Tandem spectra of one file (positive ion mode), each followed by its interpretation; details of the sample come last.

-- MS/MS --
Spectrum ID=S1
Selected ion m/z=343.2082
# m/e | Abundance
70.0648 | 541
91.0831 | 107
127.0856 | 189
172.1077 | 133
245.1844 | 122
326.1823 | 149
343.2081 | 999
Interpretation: Likely formula C14H26N6O4 ([M+H]+, ion C14H27N6O4+). Elutes at 10.3 min. CE 35.
Fragment ions: 343.2081 = C14H27N6O4+ (precursor) | 245.1844 = C12H25N2O3+ (C2H2N4O lost) | 172.1077 = C7H14N3O2+ | 127.0856 = C6H11N2O+ | 70.0648 = C4H8N+

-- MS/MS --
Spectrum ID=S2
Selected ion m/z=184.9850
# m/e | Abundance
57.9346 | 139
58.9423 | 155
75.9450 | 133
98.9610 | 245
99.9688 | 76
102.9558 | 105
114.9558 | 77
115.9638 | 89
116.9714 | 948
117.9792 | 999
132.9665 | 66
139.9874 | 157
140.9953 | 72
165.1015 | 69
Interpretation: Likely inorganic or metal-containing ion. Elutes at 10.3 min. CE 35.

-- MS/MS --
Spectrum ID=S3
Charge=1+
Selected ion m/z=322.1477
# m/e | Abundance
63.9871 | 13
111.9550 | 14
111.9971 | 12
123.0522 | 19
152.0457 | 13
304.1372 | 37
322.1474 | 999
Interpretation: Tentative composition C12H21N5NaO4+. This scan alone may not settle the call. Elutes at 10.3 min. CE 35.
Fragment ions: 322.1474 = C12H21N5NaO4+ (precursor) | 304.1372 = C12H19N5NaO3+ (H2O lost) | 123.0522 = C4H8N2NaO+

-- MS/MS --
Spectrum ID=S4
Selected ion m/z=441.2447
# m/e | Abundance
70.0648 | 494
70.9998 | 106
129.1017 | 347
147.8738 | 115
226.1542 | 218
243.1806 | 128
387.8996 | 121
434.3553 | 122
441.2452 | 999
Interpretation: Unknown. Elutes at 10.3 min. CE 35.

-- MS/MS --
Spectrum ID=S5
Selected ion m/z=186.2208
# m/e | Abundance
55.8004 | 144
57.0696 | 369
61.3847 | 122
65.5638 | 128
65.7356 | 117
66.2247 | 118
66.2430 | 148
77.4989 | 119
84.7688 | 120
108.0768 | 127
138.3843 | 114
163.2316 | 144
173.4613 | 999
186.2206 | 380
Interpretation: Composition C12H28N+; not identified further. This scan alone may not settle the call. Some main peaks are unassigned, so the spectrum may be mixed. Elutes at 10.3 min. CE 35.

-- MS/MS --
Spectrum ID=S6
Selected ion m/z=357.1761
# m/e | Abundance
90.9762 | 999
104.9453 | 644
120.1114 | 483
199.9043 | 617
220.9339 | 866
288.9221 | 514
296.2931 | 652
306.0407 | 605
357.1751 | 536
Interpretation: Composition C15H25N4O6+; not identified further. This scan alone may not settle the call. Some main peaks are unassigned, so the spectrum may be mixed. The spectrum may be mixed. Elutes at 10.4 min. CE 35.

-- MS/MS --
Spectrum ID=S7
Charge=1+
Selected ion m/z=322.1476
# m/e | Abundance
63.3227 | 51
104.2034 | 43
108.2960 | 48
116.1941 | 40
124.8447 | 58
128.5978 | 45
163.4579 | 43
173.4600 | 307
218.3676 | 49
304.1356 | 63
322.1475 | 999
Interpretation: Tentative composition C12H21N5NaO4+. This scan alone may not settle the call. Elutes at 10.4 min. CE 35.

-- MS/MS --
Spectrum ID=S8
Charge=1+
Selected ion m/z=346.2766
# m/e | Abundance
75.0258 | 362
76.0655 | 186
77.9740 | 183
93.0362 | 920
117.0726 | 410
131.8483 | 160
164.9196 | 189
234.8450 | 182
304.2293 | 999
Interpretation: Tentative formulas, best first: C19H40NO2S+ (score 0.10, explains 60%). Mass differences fit C3H6 to 304.2293. Elutes at 10.4 min. CE 35.

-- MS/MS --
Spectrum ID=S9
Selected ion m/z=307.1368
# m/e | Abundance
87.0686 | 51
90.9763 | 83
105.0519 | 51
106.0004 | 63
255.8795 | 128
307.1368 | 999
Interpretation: Composition C12H20N4NaO4+; not identified further. Another ion of the same compound would help confirm this. Elutes at 10.4 min. CE 35.

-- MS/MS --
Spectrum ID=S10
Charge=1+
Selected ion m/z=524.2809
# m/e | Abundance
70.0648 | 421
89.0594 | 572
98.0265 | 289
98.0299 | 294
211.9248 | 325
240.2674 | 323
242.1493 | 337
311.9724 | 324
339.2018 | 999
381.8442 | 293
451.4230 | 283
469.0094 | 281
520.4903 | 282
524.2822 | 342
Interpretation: No confident match or formula. Elutes at 10.4 min. CE 35.

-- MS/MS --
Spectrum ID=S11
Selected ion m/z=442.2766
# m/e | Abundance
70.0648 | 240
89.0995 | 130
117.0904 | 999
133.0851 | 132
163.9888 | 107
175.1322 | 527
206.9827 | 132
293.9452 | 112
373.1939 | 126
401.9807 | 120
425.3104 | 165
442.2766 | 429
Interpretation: No annotation. The spectrum may be mixed. Elutes at 10.4 min. CE 35.

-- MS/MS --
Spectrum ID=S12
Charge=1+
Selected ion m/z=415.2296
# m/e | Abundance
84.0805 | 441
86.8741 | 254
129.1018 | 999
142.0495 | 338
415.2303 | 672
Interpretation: Tentative composition C17H31N6O6+. Another ion of the same compound would help confirm this. Elutes at 10.5 min. CE 35.
Fragment ions: 415.2303 = C17H31N6O6+ (precursor) | 142.0495 = C6H8NO3+ | 129.1018 = C6H13N2O+ | 84.0805 = C5H10N+

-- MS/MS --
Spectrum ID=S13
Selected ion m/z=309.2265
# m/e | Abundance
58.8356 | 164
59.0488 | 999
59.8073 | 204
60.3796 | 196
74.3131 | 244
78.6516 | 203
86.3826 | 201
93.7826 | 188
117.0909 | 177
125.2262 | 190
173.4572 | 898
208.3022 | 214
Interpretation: Likely formula C15H32O6 ([M+H]+, ion C15H33O6+). Some main peaks are unassigned, so the spectrum may be mixed. Elutes at 10.5 min. CE 35.

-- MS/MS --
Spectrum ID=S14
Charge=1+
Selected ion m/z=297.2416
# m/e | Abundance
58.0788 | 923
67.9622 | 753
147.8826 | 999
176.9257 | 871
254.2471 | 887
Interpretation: Tentative composition C18H33O3+. Some main peaks are unassigned, so the spectrum may be mixed. Elutes at 10.5 min. CE 35.

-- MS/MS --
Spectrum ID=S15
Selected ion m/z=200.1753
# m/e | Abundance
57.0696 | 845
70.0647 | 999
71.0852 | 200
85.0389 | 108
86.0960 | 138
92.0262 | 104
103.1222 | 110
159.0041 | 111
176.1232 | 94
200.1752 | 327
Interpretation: Likely formula C10H21N3O ([M+H]+, ion C10H22N3O+). The spectrum may be mixed. Elutes at 10.5 min. CE 35.
Fragment ions: 200.1752 = C10H22N3O+ (precursor) | 103.1222 = C5H15N2+ (C5H7NO lost) | 92.0262 = C6H4O+• | 86.0960 = C5H12N+ | 85.0389 = C3H5N2O+ | 71.0852 = C5H11+ | 70.0647 = C4H8N+ | 57.0696 = C4H9+
Chance of each structure for C10H21N3O [M+H]+: N-(5-aminopentyl)pyrrolidine-2-carboxamide, NCCCCCNC(=O)C1CCCN1 (in silico): 0.20 | something else: 0.80

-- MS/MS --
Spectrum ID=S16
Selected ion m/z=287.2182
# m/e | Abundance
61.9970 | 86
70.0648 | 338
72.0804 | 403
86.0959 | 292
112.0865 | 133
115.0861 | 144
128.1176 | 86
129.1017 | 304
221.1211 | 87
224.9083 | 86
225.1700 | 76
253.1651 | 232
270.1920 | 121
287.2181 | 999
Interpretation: Likely formula C12H26N6O2 ([M+H]+, ion C12H27N6O2+). Elutes at 10.5 min. CE 35.
Fragment ions: 287.2181 = C12H27N6O2+ (precursor) | 270.1920 = C12H24N5O2+ (NH3 lost) | 225.1700 = C11H21N4O+ (CH6N2O lost) | 129.1017 = C6H13N2O+ | 128.1176 = C6H14N3+ | 115.0861 = C5H11N2O+ | 112.0865 = C5H10N3+ | 86.0959 = C5H12N+ | 72.0804 = C4H10N+ | 70.0648 = C4H8N+

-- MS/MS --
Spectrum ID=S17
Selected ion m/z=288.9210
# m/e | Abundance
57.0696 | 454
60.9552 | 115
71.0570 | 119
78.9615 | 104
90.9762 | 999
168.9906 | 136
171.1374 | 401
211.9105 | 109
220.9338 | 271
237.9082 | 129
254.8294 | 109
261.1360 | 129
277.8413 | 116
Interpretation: Unknown. Elutes at 10.5 min. CE 35.

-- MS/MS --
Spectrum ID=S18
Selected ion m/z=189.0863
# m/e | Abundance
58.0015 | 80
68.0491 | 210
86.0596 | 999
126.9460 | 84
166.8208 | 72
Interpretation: Likely formula C7H12N2O4 ([M+H]+, ion C7H13N2O4+). Elutes at 10.5 min. CE 35.
Fragment ions: 86.0596 = C4H8NO+ | 68.0491 = C4H6N+
Chance of each structure for C7H12N2O4 [M+H]+: glycyl-hydroxyproline, NCC(=O)N1CC(O)CC1C(=O)O: 0.37 | O=C(O)CNC(=O)C1CC(O)CN1: 0.19 | something else: 0.44

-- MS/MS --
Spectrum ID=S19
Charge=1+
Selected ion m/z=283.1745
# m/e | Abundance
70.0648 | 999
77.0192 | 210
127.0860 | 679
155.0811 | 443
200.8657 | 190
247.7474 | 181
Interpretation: No annotation. Elutes at 10.5 min. CE 35.

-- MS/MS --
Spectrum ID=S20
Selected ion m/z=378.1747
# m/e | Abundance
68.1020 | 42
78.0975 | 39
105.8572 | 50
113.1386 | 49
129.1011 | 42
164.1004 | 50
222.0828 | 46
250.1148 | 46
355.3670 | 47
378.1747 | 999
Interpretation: Composition C15H25N5NaO5+; not identified further. Another ion of the same compound would help confirm this. Elutes at 10.5 min. CE 35.

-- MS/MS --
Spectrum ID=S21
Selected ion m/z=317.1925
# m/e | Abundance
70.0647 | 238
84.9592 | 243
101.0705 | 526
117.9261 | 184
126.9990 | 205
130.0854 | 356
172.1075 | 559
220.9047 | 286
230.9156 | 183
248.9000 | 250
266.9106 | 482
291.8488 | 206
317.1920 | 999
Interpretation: Tentative composition C12H25N6O4+. This scan alone may not settle the call. Elutes at 10.5 min. CE 35.

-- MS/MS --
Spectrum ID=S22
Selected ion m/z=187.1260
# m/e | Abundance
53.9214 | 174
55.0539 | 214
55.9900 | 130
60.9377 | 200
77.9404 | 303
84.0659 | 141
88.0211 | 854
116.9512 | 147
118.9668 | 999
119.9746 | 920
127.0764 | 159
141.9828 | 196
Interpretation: Composition C9H19N2S+; not identified further. This scan alone may not settle the call. Some main peaks are unassigned, so the spectrum may be mixed. The spectrum may be mixed. Elutes at 10.5 min. CE 35.

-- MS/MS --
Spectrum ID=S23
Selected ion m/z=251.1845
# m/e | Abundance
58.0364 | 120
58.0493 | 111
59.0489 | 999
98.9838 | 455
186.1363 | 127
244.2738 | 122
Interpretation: Tentative composition C12H27O5+. Elutes at 10.5 min. CE 35.
Fragment ions: 59.0489 = C3H7O+
Chance of each structure for C12H26O5 [M+H]+: Tetrapropylene glycol, CC(O)COC(C)COC(C)COC(C)CO: 0.42 | something else: 0.58

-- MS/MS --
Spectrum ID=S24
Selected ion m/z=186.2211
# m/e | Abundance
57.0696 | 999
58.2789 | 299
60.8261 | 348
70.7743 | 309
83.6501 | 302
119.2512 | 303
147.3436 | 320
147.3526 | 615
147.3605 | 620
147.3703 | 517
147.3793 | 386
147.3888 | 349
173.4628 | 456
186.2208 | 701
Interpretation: Composition C12H28N+; not identified further. This scan alone may not settle the call. Some main peaks are unassigned, so the spectrum may be mixed. Elutes at 10.5 min. CE 35.

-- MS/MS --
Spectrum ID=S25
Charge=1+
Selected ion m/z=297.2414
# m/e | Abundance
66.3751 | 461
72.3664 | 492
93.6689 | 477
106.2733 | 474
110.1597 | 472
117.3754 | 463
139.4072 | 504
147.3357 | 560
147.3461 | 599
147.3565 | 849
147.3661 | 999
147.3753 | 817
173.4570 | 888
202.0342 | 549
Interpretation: Composition C18H33O3+; not identified further. This scan alone may not settle the call. Some main peaks are unassigned, so the spectrum may be mixed. Elutes at 10.6 min. CE 35.

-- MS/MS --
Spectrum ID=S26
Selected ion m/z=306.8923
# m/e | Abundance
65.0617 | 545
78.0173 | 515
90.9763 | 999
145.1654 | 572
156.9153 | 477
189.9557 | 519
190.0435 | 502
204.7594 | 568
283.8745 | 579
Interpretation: Likely inorganic or metal-containing ion. This scan alone may not settle the call. Elutes at 10.6 min. CE 35.

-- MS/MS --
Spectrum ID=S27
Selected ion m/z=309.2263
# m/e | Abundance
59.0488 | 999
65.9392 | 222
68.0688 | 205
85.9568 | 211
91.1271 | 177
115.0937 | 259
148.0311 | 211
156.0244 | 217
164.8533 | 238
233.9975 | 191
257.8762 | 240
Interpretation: [M+H]+ of C15H32O6; best candidate, uncertain: PPG (5), CC(O)COC(C)COC(C)COC(C)COC(C)CO. Some main peaks are unassigned, so the spectrum may be mixed. Elutes at 10.6 min. CE 35.

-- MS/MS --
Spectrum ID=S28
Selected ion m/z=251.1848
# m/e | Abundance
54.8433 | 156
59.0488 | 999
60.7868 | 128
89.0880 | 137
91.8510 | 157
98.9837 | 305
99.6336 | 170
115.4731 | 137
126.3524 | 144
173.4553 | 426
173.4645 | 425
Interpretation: Tentative composition C12H27O5+. Some main peaks are unassigned, so the spectrum may be mixed. Elutes at 10.6 min. CE 35.

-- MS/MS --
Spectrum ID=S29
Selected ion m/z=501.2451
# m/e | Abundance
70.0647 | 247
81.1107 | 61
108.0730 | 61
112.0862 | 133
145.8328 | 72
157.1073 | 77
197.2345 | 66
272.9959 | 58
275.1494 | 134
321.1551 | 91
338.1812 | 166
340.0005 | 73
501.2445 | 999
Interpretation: [M+H]+ of C24H32N6O6; a weak lead is Arg-Tyr-Tyr, NC(N)=NCCCC(N)C(=O)NC(Cc1ccc(O)cc1)C(=O)NC(Cc1ccc(O)cc1)C(=O)O or something close to it. This scan alone may not settle the call. Elutes at 10.6 min. CE 35.
Fragment ions: 501.2445 = C24H33N6O6+ (precursor) | 338.1812 = C15H24N5O4+ | 321.1551 = C15H21N4O4+ | 275.1494 = C14H19N4O2+ | 157.1073 = C6H13N4O+ | 112.0862 = C5H10N3+ | 70.0647 = C4H8N+
Chance of each structure for C24H32N6O6 [M+H]+: Arg-Tyr-Tyr, NC(N)=NCCCC(N)C(=O)NC(Cc1ccc(O)cc1)C(=O)NC(Cc1ccc(O)cc1)C(=O)O: 0.66 | Tyr-Arg-Tyr, NC(N)=NCCCC(NC(=O)C(N)Cc1ccc(O)cc1)C(=O)NC(Cc1ccc(O)cc1)C(=O)O: 0.05 | something else: 0.29

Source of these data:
Source: Homo sapiens
Mass spectrometer: Obitrap ID-X Tribrid
Study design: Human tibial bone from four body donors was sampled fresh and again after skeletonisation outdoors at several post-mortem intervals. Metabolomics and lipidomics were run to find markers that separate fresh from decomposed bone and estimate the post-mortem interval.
Sample: method: HILIC, positive ESI, metabolomics; material: tibial bone; time: 834 days post-mortem; decomposition stage: Skeletonised; clinical group: deceased body donor
Project: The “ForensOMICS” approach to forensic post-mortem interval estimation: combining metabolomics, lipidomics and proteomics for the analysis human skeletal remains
